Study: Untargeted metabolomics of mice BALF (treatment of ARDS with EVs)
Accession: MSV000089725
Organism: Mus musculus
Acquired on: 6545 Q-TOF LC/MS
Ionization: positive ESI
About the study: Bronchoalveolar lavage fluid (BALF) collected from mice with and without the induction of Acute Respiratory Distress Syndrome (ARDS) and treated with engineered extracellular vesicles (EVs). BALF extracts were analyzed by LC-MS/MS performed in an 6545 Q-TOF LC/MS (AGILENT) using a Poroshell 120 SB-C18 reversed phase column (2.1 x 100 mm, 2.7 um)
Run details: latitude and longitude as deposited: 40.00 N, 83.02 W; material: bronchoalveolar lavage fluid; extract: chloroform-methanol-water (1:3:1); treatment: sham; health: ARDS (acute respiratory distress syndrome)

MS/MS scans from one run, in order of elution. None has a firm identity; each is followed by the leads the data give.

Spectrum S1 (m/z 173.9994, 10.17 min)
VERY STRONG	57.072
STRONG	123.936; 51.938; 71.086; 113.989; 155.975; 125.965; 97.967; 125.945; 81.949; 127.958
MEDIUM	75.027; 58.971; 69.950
Reads as inorganic or metal-containing ion. Confidence 0.65.

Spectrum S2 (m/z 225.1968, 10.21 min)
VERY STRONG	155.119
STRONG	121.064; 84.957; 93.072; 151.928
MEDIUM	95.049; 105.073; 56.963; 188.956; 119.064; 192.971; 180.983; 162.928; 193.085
Tentative composition C13H25N2O+. Some main peaks are unassigned, so the spectrum may be mixed.

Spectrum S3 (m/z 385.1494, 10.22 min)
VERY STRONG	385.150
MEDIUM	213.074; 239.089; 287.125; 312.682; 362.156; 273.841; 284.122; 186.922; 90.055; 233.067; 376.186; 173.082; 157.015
Losses from the precursor: C6H10O4 to 239.089.

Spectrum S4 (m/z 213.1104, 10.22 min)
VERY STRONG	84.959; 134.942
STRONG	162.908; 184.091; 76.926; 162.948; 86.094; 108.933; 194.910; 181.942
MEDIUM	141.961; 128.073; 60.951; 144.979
No confident match or formula.

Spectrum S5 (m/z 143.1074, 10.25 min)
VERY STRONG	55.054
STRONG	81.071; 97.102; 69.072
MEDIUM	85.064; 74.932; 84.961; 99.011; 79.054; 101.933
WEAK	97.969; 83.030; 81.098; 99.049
Ion C8H15O2+, likely [M+H]+ of C8H14O2; structure open.

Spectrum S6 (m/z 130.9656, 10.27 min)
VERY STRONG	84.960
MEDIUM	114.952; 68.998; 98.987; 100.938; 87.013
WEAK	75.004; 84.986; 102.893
Reads as inorganic or metal-containing ion. This scan alone may not settle the call. Confidence 0.75.

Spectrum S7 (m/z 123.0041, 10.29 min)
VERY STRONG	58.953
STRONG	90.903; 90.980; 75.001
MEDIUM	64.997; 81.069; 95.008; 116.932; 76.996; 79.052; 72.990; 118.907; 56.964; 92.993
Reads as inorganic or metal-containing ion. This scan alone may not settle the call. Confidence 0.78.

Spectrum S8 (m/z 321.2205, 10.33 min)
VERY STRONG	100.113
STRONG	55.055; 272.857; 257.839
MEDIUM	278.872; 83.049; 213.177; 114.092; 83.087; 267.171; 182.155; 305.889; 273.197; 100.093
Unassigned.

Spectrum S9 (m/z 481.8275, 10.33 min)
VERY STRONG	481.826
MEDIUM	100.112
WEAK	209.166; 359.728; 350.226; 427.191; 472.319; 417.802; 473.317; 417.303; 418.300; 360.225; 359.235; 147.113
No annotation.

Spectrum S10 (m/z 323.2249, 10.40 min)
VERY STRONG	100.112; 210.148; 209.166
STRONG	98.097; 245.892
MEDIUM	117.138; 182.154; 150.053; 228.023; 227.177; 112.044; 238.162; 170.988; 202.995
Not annotated.

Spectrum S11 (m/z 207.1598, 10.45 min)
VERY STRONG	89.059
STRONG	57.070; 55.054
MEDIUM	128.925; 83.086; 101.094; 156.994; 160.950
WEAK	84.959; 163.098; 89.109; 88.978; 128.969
[M+H]+ of C10H22O4, probably Triethylene glycol monobutyl ether, CCCCOCCOCCOCCO. Confidence 0.88.
Peaks: 89.059 C4H9O2+ | 83.086 C6H11+ | 57.070 C4H9+ | 55.054 C4H7+
Ranked candidates for C10H22O4 [M+H]+: Triethylene glycol monobutyl ether, CCCCOCCOCCOCCO: 0.88 | other: 0.12

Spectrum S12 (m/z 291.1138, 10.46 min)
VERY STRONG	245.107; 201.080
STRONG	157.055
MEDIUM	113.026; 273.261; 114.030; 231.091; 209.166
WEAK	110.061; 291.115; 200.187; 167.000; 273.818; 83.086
Losses from the precursor: CH2O2 to 245.107. Candidate ion formulas, none certain: C10H19N4O4S+ 0.55. The first would be C10H18N4O4S as [M+H]+. Assuming C10H19N4O4S+: assigned ions: 245.107 C9H17N4O2S+, 231.091 C8H15N4O2S+, 201.080 C7H13N4OS+, 157.055 C5H9N4S+, 114.030 C3H4N3O2+, 110.061 C6H8NO+.

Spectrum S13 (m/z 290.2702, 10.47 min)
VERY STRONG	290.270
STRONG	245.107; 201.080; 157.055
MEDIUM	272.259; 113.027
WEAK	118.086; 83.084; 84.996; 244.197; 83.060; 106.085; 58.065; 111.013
Losses from the precursor: H2O to 272.259.

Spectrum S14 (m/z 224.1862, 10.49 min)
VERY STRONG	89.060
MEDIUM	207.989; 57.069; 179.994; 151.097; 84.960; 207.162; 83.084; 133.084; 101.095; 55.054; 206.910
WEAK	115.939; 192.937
[M+NH4]+ of C10H22O4, probably Triethylene glycol monobutyl ether, CCCCOCCOCCOCCO. Class: Organooxygen compounds. Confidence 0.75.
Peaks: 151.097 C6H15O4+ | 89.060 C4H9O2+ | 55.054 C4H7+
Ranked candidates for C10H22O4 [M+NH4]+: Triethylene glycol monobutyl ether, CCCCOCCOCCOCCO: 0.75 | other: 0.25

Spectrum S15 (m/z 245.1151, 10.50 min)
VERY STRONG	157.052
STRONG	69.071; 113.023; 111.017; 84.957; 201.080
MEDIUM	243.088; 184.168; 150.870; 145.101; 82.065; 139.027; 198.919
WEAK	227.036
Unknown.
